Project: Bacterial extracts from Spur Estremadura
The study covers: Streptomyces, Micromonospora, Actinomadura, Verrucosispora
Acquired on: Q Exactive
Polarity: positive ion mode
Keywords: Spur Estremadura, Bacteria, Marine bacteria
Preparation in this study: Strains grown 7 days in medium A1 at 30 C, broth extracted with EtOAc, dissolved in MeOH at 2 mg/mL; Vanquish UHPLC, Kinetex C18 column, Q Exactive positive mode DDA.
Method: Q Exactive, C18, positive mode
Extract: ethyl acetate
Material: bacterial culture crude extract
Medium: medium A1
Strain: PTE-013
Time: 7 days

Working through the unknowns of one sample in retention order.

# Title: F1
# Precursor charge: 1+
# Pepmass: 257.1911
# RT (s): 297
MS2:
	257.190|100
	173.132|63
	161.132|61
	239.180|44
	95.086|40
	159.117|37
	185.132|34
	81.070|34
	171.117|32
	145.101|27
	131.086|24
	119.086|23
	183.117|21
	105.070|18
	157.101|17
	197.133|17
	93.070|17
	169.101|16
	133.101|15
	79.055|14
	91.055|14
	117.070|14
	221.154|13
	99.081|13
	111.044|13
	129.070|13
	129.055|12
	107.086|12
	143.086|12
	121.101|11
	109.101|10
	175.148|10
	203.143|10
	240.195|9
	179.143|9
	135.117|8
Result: Precursor loses H2O to 239.180. Low-mass fragments fit 173.132 C13H17+, 171.117 C13H15+, 169.101 C13H13+, 161.132 C12H17+, 159.117 C12H15+, 157.101 C12H13+, 145.101 C11H13+, 143.086 C11H11+, 135.117 C10H15+, 133.101 C10H13+, 131.086 C10H11+, 129.070 C10H9+, 121.101 C9H13+, 119.086 C9H11+, 117.070 C9H9+, 109.101 C8H13+, 107.086 C8H11+, 105.070 C8H9+, 99.081 C6H11O+, 95.086 C7H11+, 93.070 C7H9+, 91.055 C7H7+, 81.070 C6H9+, 79.055 C6H7+. Commonly read as 91.055 (benzyl or tropylium), though other structures fit.

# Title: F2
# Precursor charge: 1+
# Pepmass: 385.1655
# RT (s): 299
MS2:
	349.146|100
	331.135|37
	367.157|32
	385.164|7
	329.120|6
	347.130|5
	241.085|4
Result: Reads as iron adduct ion (FeC18H33O5+). Confidence 0.64.

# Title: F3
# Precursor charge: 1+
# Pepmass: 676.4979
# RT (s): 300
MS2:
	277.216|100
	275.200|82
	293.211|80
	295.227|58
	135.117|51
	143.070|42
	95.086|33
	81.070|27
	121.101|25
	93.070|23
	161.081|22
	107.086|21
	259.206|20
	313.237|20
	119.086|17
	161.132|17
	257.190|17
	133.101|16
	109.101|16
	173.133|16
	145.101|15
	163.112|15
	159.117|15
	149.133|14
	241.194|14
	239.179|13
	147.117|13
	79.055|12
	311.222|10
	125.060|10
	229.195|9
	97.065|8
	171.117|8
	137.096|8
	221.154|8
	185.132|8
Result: Low-mass fragments fit 173.133 C13H17+, 171.117 C13H15+, 163.112 C11H15O+, 161.132 C12H17+, 161.081 C7H13O4+, 159.117 C12H15+, 149.133 C11H17+, 147.117 C11H15+, 145.101 C11H13+, 143.070 C7H11O3+, 137.096 C9H13O+, 135.117 C10H15+, 133.101 C10H13+, 125.060 C7H9O2+, 121.101 C9H13+, 119.086 C9H11+, 109.101 C8H13+, 107.086 C8H11+, 97.065 C6H9O+, 95.086 C7H11+, 93.070 C7H9+, 81.070 C6H9+. Formula candidates: C36H70NO10+ (100% of fragment height).
